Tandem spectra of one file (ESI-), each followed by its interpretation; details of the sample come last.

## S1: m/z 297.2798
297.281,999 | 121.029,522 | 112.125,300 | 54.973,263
Best ion formula, uncertain: C19H37O2-. This scan alone may not settle the call. The spectrum may be mixed. RT = 17.7 min Collision energy 30.

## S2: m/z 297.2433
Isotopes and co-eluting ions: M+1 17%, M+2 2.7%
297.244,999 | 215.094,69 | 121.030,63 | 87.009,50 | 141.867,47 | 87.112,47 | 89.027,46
Best ion formula, uncertain: C18H33O3-. This scan alone may not settle the call. RT = 17.7 min Collision energy 30.

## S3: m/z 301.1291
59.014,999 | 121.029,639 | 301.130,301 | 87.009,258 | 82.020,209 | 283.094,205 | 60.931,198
Best ion formula, uncertain: C14H21O7-. The spectrum may be mixed. RT = 17.7 min Collision energy 30.
Peak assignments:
  301.130 C14H21O7- (precursor)
  121.029 C7H5O2-
  87.009 C3H3O3-
  59.014 C2H3O2-

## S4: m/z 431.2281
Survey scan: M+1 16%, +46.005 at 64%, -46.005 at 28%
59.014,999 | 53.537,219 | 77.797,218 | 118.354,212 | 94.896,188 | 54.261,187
Composition C21H35O9-; not identified further. This scan alone may not settle the call. Some main peaks are unassigned, so the spectrum may be mixed. RT = 17.7 min Collision energy 30.

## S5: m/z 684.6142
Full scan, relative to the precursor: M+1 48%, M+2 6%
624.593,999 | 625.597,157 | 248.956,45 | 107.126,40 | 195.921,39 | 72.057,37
Probably Cer 39:0;O3, C39H79NO4, as [M+CH3COO]-. RT = 17.7 min Collision energy 30.
Peak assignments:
  624.593 C39H78NO4- (loss of C2H4O2)

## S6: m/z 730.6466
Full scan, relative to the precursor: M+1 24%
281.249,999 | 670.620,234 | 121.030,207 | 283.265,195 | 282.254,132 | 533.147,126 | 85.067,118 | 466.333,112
A weak lead: Cer 41:0;O4, C41H83NO5, [M+CH3COO]-. The selected precursor is its M+2 isotope peak. RT = 17.7 min Collision energy 30.

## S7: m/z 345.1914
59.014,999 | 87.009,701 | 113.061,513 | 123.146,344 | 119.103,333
Best ion formula, uncertain: C17H29O7-. The spectrum may be mixed. RT = 17.7 min Collision energy 30.
Peak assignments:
  113.061 C6H9O2-
  87.009 C3H3O3-
  59.014 C2H3O2-

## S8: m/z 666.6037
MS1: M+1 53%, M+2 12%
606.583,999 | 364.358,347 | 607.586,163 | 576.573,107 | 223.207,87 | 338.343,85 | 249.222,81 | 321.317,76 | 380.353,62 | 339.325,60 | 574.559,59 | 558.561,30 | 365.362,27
Ion C41H80NO5-, likely [M+CH3COO]- of C39H77NO3; structure open. Likely class: Sphingolipids. RT = 17.7 min Collision energy 30.
Peak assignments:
  606.583 C39H76NO3- (loss of C2H4O2)
  576.573 C38H74NO2- (loss of C3H6O3)
  380.353 C24H46NO2-
  364.358 C24H46NO-
  338.343 C22H44NO-
  321.317 C22H41O-
  249.222 C17H29O-
  223.207 C15H27O-

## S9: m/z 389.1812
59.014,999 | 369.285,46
Best ion formula, uncertain: C18H29O9-. The spectrum may be mixed. RT = 17.7 min Collision energy 30.
Peak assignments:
  59.014 C2H3O2-

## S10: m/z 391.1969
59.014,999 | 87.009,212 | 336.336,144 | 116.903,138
Best ion formula, uncertain: C18H31O9-. The spectrum may be mixed. RT = 17.7 min Collision energy 30.
Peak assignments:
  87.009 C3H3O3-
  59.014 C2H3O2-

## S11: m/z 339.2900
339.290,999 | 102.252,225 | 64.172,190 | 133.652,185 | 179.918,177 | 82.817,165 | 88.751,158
Best ion formula, uncertain: C21H39O3-. This scan alone may not settle the call. Some main peaks are unassigned, so the spectrum may be mixed. The spectrum may be mixed. RT = 17.7 min Collision energy 30.

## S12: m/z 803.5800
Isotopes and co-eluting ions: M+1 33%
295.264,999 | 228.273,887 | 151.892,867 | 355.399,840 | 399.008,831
Best ion formula, uncertain: C44H84O10P-. This scan alone may not settle the call. Some main peaks are unassigned, so the spectrum may be mixed. RT = 17.7 min Collision energy 30.

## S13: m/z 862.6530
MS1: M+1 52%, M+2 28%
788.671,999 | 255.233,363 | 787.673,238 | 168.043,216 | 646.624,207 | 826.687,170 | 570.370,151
Composition C48H93ClNO9-; not identified further. Another ion of the same compound would help confirm this. RT = 17.7 min Collision energy 30.

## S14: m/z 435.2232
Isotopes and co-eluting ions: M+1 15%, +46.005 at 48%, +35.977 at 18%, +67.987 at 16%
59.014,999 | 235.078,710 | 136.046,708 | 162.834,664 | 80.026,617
Composition C20H35O10-; not identified further. Another ion of the same compound would help confirm this. RT = 17.7 min Collision energy 30.

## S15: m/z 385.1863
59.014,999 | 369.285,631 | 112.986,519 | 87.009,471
Best ion formula, uncertain: C19H29O8-. This scan alone may not settle the call. The spectrum may be mixed. RT = 17.7 min Collision energy 30.
Peak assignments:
  87.009 C3H3O3-
  59.014 C2H3O2-

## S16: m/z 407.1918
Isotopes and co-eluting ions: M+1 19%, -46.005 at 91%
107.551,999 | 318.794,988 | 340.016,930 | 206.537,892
Best ion formula, uncertain: C18H31O10-. This scan alone may not settle the call. Some main peaks are unassigned, so the spectrum may be mixed. RT = 17.7 min Collision energy 30.

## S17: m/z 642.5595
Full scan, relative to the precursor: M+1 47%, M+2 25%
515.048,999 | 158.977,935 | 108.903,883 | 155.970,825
Reads as inorganic or metal-containing ion. RT = 17.7 min Collision energy 30.

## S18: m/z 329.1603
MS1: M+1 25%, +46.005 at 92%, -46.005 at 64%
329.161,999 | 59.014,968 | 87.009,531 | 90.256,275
Composition C16H25O7-; not identified further. This scan alone may not settle the call. RT = 17.7 min Collision energy 30.
Peak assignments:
  329.161 C16H25O7- (precursor)
  87.009 C3H3O3-
  59.014 C2H3O2-

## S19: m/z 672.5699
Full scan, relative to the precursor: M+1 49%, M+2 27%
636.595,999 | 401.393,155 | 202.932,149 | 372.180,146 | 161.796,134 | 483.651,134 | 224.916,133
Reads as inorganic or metal-containing ion. RT = 17.8 min Collision energy 30.

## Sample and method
Species: Caenorhabditis elegans
Acquired on: Thermo Orbitrap ID-X Tribrid
This injection: time: day 1 adult; method: negative mode lipidomics, C18; genotype: osm-8(dr170) mutant; material: whole worms (day 1 adults); medium: NGM plates with OP50, 51 mM NaCl; chromatography: Reversed phase; Thermo Accucore Vanquish C18+ UHPLC (100 x 2.1mm, 1.5um)
Data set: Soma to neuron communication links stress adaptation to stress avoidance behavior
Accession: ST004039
